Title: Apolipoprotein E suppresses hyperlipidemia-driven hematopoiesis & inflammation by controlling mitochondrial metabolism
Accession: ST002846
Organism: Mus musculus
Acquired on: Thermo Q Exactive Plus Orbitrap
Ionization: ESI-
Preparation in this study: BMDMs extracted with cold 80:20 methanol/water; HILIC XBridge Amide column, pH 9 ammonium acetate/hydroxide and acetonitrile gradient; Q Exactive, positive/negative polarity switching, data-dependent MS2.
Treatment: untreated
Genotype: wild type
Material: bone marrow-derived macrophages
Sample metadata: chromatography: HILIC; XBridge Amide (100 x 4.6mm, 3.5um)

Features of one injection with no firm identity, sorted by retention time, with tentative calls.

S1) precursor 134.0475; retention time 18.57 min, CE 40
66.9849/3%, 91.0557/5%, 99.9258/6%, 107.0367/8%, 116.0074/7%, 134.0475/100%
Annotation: The ion is C5H4N5-.

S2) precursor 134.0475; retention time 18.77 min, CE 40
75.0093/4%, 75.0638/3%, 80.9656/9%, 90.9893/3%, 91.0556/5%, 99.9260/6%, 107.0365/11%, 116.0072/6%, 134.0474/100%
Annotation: The ion is C5H4N5-.

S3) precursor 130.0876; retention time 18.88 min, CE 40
88.0408/4% = C3H6NO2- loss of C3H6, 106.1146/1%, 130.0877/100% = C6H12NO2- (precursor)
Annotation: C6H12NO2-; most likely C6H13NO2 as [M-H]-. No structure assigned. A better scan would help confirm this.
Ranked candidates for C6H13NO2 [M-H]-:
- 0.10 2-[methyl(propan-2-yl)amino]acetic acid, CC(C)N(C)CC(=O)O
- 0.90 none of these

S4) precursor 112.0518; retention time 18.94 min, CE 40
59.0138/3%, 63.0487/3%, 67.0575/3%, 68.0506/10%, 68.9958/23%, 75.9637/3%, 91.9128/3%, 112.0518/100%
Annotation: C4H6N3O-; most likely C4H7N3O as [M-H]-. No structure assigned.

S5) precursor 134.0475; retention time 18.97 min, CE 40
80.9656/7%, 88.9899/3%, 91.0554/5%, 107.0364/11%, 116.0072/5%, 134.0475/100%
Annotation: The ion is C5H4N5-.
